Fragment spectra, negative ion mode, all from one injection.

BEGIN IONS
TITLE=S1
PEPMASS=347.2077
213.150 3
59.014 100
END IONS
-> Best ion formula, uncertain: C17H31O7-. Energy setting: 27.5.
Peak assignments: 59.014 C2H3O2-

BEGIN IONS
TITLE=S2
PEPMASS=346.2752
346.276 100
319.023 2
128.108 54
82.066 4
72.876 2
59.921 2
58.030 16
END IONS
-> Tentative formulas, best first: C22H36NO2- (76% of fragment height). If right, neutral C22H37NO2, [M-H]-. Assuming C22H36NO2-: peaks explained: 128.108 C7H14NO-, 82.066 C5H8N-, 58.030 C2H4NO-. Energy setting: 27.5.

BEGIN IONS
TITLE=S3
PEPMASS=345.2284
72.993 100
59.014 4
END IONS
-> Best ion formula, uncertain: C18H33O6-. Energy setting: 27.5.
Peak assignments: 59.014 C2H3O2-; 72.993 C2HO3-

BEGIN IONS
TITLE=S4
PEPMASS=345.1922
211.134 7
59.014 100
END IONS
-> Likely formula C17H30O7 ([M-H]-, ion C17H29O7-). Energy setting: 27.5.
Peak assignments: 59.014 C2H3O2-; 211.134 C12H19O3-

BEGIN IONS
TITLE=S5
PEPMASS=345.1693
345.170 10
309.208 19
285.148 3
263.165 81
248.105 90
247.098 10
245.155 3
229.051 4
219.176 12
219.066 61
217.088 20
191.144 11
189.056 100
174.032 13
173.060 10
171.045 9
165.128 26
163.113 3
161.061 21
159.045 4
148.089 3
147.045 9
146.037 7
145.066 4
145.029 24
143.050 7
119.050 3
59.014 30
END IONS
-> Tentative formulas, best first: C20H25O5- (95% of fragment height). If right, neutral C20H26O5, [M-H]-. Assuming C20H25O5-: main product ions: 263.165 C16H23O3-, 247.098 C14H15O4-, 229.051 C13H9O4-, 219.066 C12H11O4-, 217.088 C13H13O3-, 191.144 C13H19O-, 189.056 C11H9O3-, 173.060 C11H9O2-, 171.045 C11H7O2-, 165.128 C11H17O-, 161.061 C10H9O2-, 147.045 C9H7O2-, 145.029 C9H5O2-, 143.050 C10H7O-, 59.014 C2H3O2-. Energy setting: 27.5.

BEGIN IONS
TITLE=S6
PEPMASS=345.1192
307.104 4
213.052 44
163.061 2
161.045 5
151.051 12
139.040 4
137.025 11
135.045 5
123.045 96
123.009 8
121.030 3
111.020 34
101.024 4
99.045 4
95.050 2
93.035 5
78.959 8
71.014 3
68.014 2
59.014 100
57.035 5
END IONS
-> [M+CH3COO]- of C13H18O7; a weak lead is Gastrodin, OCc1ccc(OC2OC(CO)C(O)C(O)C2O)cc1 or something close to it. Energy setting: 27.5.
Chance of each structure for C13H18O7 [M+CH3COO]-: Gastrodin, OCc1ccc(OC2OC(CO)C(O)C(O)C2O)cc1: 64%; Cc1cc(O)cc(OC2OC(CO)C(O)C(O)C2O)c1: 3%; none of these: 33%
Peak assignments: 57.035 C3H5O-; 59.014 C2H3O2-; 93.035 C6H5O-; 101.024 C4H5O3-; 123.045 C7H7O2-; 135.045 C8H7O2-; 137.025 C7H5O3-; 161.045 C6H9O5-

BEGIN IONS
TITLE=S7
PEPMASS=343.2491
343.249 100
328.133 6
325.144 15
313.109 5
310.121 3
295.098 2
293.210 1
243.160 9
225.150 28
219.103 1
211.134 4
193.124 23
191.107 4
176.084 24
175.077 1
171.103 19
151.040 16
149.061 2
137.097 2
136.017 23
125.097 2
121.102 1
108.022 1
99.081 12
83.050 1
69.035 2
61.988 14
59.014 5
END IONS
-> Best ion formula, uncertain: C19H35O5-. Energy setting: 27.5.
Peak assignments: 59.014 C2H3O2-; 69.035 C4H5O-; 83.050 C5H7O-; 99.081 C6H11O-; 121.102 C9H13-; 125.097 C8H13O-; 137.097 C9H13O-; 149.061 C9H9O2-; 151.040 C8H7O3-; 171.103 C9H15O3-; 175.077 C11H11O2-; 176.084 C11H12O2-•; 211.134 C12H19O3-; 225.150 C13H21O3-; 243.160 C13H23O4-; 343.249 precursor

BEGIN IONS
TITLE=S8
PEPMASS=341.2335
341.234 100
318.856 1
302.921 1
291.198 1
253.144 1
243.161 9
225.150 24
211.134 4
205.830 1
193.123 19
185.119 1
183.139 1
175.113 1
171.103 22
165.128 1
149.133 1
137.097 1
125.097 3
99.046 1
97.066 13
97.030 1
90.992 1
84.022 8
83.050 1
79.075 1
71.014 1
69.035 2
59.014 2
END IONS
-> Tentatively the lipid FA 18:2;O3 methyl ester (C19H34O5, [M-H]-). Energy setting: 27.5.
Peak assignments: 59.014 C2H3O2-; 69.035 C4H5O-; 83.050 C5H7O-; 97.030 C5H5O2-; 97.066 C6H9O-; 99.046 C5H7O2-; 125.097 C8H13O-; 171.103 C9H15O3-; 183.139 C11H19O2-; 193.123 C12H17O2-; 211.134 C12H19O3-; 225.150 C13H21O3-; 243.161 C13H23O4-; 253.144 C14H21O4-; 341.234 precursor

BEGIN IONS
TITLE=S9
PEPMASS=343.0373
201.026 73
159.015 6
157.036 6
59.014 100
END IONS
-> Small ions: 59.014 C2H3O2-. Tentative formulas, best first: C10H16ClN2O7S- (100% of fragment height). Energy setting: 27.5.

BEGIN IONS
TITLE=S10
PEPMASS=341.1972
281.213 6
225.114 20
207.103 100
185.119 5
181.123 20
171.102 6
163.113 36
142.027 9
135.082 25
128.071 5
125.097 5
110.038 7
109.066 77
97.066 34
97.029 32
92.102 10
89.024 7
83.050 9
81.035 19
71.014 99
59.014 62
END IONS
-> Likely formula C18H30O6 ([M-H]-, ion C18H29O6-). Energy setting: 27.5.
Peak assignments: 59.014 C2H3O2-; 71.014 C3H3O2-; 81.035 C5H5O-; 83.050 C5H7O-; 89.024 C3H5O3-; 97.029 C5H5O2-; 97.066 C6H9O-; 109.066 C7H9O-; 125.097 C8H13O-; 135.082 C9H11O-; 163.113 C11H15O-; 171.102 C9H15O3-; 181.123 C11H17O2-; 185.119 C10H17O3-; 207.103 C12H15O3-; 225.114 C12H17O4-

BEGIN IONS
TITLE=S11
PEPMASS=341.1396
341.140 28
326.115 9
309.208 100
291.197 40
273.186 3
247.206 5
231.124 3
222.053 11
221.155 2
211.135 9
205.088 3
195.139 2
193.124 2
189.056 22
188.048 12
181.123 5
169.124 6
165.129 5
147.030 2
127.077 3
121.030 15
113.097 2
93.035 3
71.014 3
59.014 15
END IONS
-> Best ion formula, uncertain: C20H21O5-. Some main peaks are unassigned, so the spectrum may be mixed. Energy setting: 27.5.

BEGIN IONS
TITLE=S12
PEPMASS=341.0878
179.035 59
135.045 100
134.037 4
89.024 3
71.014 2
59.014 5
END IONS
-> [M-H]- of C15H18O9; probably Caffeic acid 3-glucoside, O=C(O)C=Cc1ccc(O)c(OC2OC(CO)C(O)C(O)C2O)c1 or a near isomer. Class: Organooxygen compounds. Energy setting: 27.5.
Chance of each structure for C15H18O9 [M-H]-: Glucocaffeic acid, O=C(O)C=Cc1ccc(OC2OC(CO)C(O)C(O)C2O)c(O)c1: 10%; Caffeic acid hexoside, O=C(C=Cc1ccc(O)c(O)c1)OC1OC(CO)C(O)C(O)C1O: 10%; Caffeic acid 3-glucoside, O=C(O)C=Cc1ccc(O)c(OC2OC(CO)C(O)C(O)C2O)c1: 6%; none of these: 74%
Peak assignments: 59.014 C2H3O2-; 135.045 C8H7O2-; 179.035 C9H7O4-

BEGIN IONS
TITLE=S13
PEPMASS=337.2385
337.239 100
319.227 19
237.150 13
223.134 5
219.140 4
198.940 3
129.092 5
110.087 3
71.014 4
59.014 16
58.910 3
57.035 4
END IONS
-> Tentatively the lipid FA 20:3;O2 (C20H34O4, [M-H]-). Energy setting: 27.5.
Peak assignments: 57.035 C3H5O-; 59.014 C2H3O2-; 71.014 C3H3O2-; 129.092 C7H13O2-; 219.140 C14H19O2-; 223.134 C13H19O3-; 237.150 C14H21O3-; 319.227 C20H31O3-; 337.239 precursor

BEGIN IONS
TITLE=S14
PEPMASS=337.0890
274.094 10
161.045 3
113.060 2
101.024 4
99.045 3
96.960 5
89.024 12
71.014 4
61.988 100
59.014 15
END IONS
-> Best ion formula, uncertain: C11H17N2O10-. Energy setting: 27.5.
Peak assignments: 59.014 C2H3O2-; 89.024 C3H5O3-

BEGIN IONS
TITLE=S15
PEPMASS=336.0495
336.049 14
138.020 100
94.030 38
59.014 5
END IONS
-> Tentative formulas, best first: C11H15NO9P- (91% of fragment height). If right, neutral C11H16NO9P, [M-H]-. Assuming C11H15NO9P-: main product ions: 138.020 C6H4NO3-, 94.030 C5H4NO-, 59.014 C2H3O2-. Energy setting: 27.5.

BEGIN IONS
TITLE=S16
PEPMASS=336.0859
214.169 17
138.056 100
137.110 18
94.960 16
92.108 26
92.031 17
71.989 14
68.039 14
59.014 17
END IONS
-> Small ions: 138.056 C7H8NO2-, 59.014 C2H3O2-. Energy setting: 27.5.

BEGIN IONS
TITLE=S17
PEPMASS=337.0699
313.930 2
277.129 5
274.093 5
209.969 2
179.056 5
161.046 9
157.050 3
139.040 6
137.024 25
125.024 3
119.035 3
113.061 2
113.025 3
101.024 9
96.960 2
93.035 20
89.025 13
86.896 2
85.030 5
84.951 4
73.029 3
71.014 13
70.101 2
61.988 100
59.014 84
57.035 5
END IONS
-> Small ions: 161.046 C6H9O5-, 139.040 C7H7O3-, 101.024 C4H5O3-, 93.035 C6H5O-, 89.025 C3H5O3-, 71.014 C3H3O2-, 59.014 C2H3O2-, 57.035 C3H5O-. Tentative formulas, best first: C11H17N2O8S- (91% of fragment height). Energy setting: 27.5.

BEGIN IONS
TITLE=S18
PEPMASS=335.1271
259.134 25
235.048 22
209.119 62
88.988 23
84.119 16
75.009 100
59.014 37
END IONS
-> Small ions: 75.009 C2H3O3-, 59.014 C2H3O2-. Energy setting: 27.5.

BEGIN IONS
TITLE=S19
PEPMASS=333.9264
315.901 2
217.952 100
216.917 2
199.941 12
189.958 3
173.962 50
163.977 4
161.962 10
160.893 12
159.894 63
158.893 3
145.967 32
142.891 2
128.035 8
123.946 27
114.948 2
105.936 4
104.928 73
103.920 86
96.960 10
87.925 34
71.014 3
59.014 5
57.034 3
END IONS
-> Reads as inorganic or metal-containing ion. Energy setting: 27.5.

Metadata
Organism listed for the study: Cycas revoluta
Mass spectrometer: Q Exactive
Study: Reference metabolome of Cycas revoluta, several tissues, redundant spectra removed
